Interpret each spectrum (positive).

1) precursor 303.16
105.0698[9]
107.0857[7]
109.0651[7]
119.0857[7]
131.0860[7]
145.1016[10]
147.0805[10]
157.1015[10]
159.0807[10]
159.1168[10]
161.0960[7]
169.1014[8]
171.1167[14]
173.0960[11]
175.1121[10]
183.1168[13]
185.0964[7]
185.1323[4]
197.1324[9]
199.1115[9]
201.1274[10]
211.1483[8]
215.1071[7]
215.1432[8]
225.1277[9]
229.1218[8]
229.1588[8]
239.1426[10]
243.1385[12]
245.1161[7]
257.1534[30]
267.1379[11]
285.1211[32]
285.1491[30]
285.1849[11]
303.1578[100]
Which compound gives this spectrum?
Fragments with one fitting formula: 171.1167 C13H15+, 169.1014 C13H13+, 159.1168 C12H15+, 157.1015 C12H13+, 131.0860 C10H11+, 119.0857 C9H11+, 109.0651 C7H9O+, 107.0857 C8H11+, 105.0698 C8H9+. tR 424 s.

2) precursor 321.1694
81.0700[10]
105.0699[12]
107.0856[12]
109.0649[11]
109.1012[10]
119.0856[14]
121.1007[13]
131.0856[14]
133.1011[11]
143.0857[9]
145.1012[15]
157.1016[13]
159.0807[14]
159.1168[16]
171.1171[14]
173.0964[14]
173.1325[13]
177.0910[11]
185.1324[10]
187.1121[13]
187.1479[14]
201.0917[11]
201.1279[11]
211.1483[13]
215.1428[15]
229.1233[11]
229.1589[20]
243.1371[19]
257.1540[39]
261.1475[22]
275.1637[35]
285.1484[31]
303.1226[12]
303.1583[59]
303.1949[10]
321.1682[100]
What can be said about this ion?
Fragments with one fitting formula: 173.1325 C13H17+, 171.1171 C13H15+, 159.1168 C12H15+, 157.1016 C12H13+, 143.0857 C11H11+, 131.0856 C10H11+, 119.0856 C9H11+, 109.1012 C8H13+, 109.0649 C7H9O+, 107.0856 C8H11+, 105.0699 C8H9+, 81.0700 C6H9+. tR 424 s.

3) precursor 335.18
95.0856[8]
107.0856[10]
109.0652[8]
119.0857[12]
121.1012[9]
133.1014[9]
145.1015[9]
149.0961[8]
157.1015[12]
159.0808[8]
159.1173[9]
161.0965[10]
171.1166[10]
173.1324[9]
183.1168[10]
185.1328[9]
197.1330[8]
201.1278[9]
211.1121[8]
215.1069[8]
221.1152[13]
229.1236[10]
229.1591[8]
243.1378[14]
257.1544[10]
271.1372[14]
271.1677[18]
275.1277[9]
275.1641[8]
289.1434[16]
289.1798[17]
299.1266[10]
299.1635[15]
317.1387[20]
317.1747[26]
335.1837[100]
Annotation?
Probably not a sample metabolite as such: calcium adduct ion, CaC14H33NO3S+. (p = 0.58). tR 427 s.

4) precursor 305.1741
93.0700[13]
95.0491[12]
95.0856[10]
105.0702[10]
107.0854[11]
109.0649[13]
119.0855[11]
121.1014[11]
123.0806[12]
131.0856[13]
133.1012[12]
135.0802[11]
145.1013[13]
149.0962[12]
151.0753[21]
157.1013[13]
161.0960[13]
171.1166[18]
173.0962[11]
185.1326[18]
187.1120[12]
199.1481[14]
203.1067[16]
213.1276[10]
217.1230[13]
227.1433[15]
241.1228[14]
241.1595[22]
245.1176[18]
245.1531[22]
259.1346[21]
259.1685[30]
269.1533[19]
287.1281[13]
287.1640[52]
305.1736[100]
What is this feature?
Fragments with one fitting formula: 171.1166 C13H15+, 157.1013 C12H13+, 149.0962 C10H13O+, 135.0802 C9H11O+, 131.0856 C10H11+, 123.0806 C8H11O+, 121.1014 C9H13+, 119.0855 C9H11+, 109.0649 C7H9O+, 107.0854 C8H11+, 105.0702 C8H9+, 95.0856 C7H11+, 95.0491 C6H7O+, 93.0700 C7H9+. tR 430 s.

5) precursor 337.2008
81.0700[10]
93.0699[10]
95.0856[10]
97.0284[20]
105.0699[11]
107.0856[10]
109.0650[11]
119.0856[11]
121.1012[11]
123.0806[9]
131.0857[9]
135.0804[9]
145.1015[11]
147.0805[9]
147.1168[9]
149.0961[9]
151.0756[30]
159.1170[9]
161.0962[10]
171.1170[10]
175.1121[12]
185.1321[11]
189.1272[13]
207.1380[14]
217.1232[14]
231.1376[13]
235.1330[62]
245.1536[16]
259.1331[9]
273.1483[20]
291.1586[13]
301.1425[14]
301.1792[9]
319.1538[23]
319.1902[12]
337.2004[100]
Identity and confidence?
Fragments with one fitting formula: 171.1170 C13H15+, 159.1170 C12H15+, 151.0756 C9H11O2+, 149.0961 C10H13O+, 147.1168 C11H15+, 135.0804 C9H11O+, 131.0857 C10H11+, 123.0806 C8H11O+, 121.1012 C9H13+, 119.0856 C9H11+, 109.0650 C7H9O+, 107.0856 C8H11+, 105.0699 C8H9+, 97.0284 C5H5O2+, 95.0856 C7H11+, 93.0699 C7H9+, 81.0700 C6H9+. tR 431 s.

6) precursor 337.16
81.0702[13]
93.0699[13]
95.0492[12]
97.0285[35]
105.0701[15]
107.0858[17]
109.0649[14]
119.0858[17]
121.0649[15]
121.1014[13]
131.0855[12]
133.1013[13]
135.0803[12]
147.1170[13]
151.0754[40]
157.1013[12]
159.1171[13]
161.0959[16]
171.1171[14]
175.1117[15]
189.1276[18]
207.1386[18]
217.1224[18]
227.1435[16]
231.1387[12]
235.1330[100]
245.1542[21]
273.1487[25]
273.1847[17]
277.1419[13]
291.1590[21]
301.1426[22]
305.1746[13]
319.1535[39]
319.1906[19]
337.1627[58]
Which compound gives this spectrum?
Probably not a sample metabolite as such: calcium adduct ion, CaC13H31NO4S+. (p = 0.65). tR 431 s.

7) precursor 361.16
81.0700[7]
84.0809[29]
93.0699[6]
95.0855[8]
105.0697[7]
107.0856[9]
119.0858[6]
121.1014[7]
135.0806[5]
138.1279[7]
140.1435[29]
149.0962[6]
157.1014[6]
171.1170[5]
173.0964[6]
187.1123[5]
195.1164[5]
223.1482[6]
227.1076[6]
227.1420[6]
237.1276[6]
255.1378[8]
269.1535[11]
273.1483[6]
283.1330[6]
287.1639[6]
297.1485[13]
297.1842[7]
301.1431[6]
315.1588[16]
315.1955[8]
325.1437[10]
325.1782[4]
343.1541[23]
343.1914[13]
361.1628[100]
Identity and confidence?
Probably not a sample metabolite as such: calcium adduct ion, CaC15H31NO4S+. (p = 0.56). tR 433 s.

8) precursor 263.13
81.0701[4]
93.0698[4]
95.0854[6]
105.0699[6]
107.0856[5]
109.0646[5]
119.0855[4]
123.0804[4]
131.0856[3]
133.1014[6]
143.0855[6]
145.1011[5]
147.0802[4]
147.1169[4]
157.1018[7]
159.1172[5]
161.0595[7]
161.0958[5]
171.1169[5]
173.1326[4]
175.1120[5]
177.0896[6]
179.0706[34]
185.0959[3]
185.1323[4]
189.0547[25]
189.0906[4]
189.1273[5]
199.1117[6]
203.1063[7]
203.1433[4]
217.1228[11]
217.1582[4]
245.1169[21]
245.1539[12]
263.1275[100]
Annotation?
Fragments with one fitting formula: 173.1326 C13H17+, 171.1169 C13H15+, 159.1172 C12H15+, 157.1018 C12H13+, 147.1169 C11H15+, 143.0855 C11H11+, 131.0856 C10H11+, 119.0855 C9H11+, 107.0856 C8H11+, 105.0699 C8H9+, 95.0854 C7H11+, 93.0698 C7H9+, 81.0701 C6H9+. tR 433 s.

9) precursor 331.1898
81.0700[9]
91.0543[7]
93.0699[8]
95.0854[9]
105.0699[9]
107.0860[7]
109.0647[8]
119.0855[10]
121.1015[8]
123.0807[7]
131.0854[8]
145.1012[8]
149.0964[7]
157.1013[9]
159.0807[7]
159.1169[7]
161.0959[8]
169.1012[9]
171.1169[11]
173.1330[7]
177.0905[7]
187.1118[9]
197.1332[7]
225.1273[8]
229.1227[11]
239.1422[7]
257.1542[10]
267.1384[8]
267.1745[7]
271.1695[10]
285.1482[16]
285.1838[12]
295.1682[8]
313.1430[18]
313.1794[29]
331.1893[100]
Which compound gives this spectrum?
Fragments with one fitting formula: 173.1330 C13H17+, 171.1169 C13H15+, 169.1012 C13H13+, 161.0959 C11H13O+, 159.1169 C12H15+, 157.1013 C12H13+, 149.0964 C10H13O+, 131.0854 C10H11+, 123.0807 C8H11O+, 121.1015 C9H13+, 119.0855 C9H11+, 109.0647 C7H9O+, 107.0860 C8H11+, 105.0699 C8H9+, 95.0854 C7H11+, 93.0699 C7H9+, 91.0543 C7H7+, 81.0700 C6H9+. Commonly read as 91.0543 (benzyl or tropylium), though other structures fit. tR 435 s.

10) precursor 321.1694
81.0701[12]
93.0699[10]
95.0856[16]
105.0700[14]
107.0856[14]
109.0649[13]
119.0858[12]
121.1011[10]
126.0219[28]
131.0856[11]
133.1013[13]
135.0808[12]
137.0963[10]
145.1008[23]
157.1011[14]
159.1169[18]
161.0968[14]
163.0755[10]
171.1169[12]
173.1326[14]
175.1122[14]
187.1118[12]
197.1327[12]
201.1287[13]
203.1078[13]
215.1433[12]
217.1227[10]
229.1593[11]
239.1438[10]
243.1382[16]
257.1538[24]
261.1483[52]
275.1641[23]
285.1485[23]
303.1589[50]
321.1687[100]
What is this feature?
Fragments with one fitting formula: 173.1326 C13H17+, 171.1169 C13H15+, 159.1169 C12H15+, 157.1011 C12H13+, 137.0963 C9H13O+, 135.0808 C9H11O+, 131.0856 C10H11+, 121.1011 C9H13+, 119.0858 C9H11+, 109.0649 C7H9O+, 107.0856 C8H11+, 105.0700 C8H9+, 95.0856 C7H11+, 93.0699 C7H9+, 81.0701 C6H9+. tR 437 s.

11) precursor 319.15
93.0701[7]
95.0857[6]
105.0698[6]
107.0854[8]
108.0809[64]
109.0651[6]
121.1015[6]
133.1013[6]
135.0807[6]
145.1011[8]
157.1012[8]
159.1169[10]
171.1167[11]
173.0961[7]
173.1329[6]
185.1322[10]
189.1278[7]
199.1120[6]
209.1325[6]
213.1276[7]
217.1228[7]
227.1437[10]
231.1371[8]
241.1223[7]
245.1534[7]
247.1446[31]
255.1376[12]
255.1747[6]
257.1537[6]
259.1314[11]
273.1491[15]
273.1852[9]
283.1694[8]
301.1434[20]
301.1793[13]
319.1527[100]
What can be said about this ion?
Fragments with one fitting formula: 159.1169 C12H15+, 157.1012 C12H13+, 135.0807 C9H11O+, 121.1015 C9H13+, 109.0651 C7H9O+, 108.0809 C7H10N+, 107.0854 C8H11+, 105.0698 C8H9+, 95.0857 C7H11+, 93.0701 C7H9+. tR 438 s.

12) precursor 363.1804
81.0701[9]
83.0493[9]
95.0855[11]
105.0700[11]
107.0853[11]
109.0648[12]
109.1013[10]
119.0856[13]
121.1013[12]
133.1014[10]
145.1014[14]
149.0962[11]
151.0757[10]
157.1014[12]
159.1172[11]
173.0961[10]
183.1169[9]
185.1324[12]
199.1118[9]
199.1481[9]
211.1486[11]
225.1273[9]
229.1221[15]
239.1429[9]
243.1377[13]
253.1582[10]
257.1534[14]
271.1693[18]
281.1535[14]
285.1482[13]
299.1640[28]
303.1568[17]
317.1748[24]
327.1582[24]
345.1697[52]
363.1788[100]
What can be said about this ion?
Fragments with one fitting formula: 159.1172 C12H15+, 157.1014 C12H13+, 151.0757 C9H11O2+, 149.0962 C10H13O+, 121.1013 C9H13+, 119.0856 C9H11+, 109.1013 C8H13+, 109.0648 C7H9O+, 107.0853 C8H11+, 105.0700 C8H9+, 95.0855 C7H11+, 83.0493 C5H7O+, 81.0701 C6H9+. tR 440 s.

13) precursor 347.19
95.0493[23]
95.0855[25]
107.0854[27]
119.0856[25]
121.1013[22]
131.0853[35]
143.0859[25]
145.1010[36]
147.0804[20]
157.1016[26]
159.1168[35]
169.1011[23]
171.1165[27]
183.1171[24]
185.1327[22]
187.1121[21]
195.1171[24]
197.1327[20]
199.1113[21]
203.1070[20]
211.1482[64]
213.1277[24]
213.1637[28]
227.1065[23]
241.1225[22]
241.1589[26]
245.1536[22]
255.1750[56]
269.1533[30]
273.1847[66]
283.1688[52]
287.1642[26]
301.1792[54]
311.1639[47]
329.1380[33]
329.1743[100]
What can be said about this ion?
Probably not a sample metabolite as such: calcium adduct ion, CaC16H34NO2Cl+. (p = 0.59). tR 440 s.

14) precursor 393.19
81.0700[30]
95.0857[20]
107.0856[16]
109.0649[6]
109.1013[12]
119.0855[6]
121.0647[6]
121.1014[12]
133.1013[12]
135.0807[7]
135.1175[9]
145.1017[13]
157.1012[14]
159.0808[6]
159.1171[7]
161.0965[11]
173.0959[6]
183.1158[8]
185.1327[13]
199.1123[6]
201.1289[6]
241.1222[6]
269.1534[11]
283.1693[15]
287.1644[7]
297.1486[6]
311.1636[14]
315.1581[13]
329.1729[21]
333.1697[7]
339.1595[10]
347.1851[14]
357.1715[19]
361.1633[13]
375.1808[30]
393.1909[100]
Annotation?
Fragments with one fitting formula: 159.1171 C12H15+, 157.1012 C12H13+, 135.1175 C10H15+, 135.0807 C9H11O+, 121.1014 C9H13+, 121.0647 C8H9O+, 119.0855 C9H11+, 109.1013 C8H13+, 109.0649 C7H9O+, 107.0856 C8H11+, 95.0857 C7H11+, 81.0700 C6H9+. tR 441 s.

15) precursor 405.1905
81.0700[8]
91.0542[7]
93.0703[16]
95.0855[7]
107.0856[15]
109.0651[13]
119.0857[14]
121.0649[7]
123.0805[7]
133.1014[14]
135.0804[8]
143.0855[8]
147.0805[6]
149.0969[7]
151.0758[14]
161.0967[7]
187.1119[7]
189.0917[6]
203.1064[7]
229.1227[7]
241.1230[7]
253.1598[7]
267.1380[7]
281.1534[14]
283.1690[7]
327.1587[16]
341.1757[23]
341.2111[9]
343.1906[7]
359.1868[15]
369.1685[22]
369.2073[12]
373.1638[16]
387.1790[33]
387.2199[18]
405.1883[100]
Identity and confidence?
Fragments with one fitting formula: 151.0758 C9H11O2+, 143.0855 C11H11+, 135.0804 C9H11O+, 123.0805 C8H11O+, 121.0649 C8H9O+, 119.0857 C9H11+, 109.0651 C7H9O+, 107.0856 C8H11+, 95.0855 C7H11+, 93.0703 C7H9+, 91.0542 C7H7+, 81.0700 C6H9+. Commonly read as 91.0542 (benzyl or tropylium), though other structures fit. tR 442 s.

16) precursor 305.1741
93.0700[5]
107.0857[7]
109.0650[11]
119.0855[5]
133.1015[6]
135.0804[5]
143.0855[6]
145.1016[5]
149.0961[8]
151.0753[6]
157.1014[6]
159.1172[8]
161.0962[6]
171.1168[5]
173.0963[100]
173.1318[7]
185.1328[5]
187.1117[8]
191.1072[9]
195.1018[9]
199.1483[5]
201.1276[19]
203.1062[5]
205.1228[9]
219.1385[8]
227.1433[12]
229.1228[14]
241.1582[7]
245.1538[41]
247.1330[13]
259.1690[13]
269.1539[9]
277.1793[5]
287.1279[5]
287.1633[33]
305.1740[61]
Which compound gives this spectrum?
Fragments with one fitting formula: 159.1172 C12H15+, 157.1014 C12H13+, 149.0961 C10H13O+, 143.0855 C11H11+, 109.0650 C7H9O+, 107.0857 C8H11+. tR 442 s.

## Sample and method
Source given for the study: environmental samples
Mass spectrometer: Q Exactive
Preparation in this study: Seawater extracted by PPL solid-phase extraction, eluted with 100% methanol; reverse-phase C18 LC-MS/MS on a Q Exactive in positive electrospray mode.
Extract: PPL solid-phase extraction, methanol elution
Material: seawater dissolved organic matter
Method: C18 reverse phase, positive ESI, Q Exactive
Latitude and longitude as deposited: 34.85 N, 121.44 W
Data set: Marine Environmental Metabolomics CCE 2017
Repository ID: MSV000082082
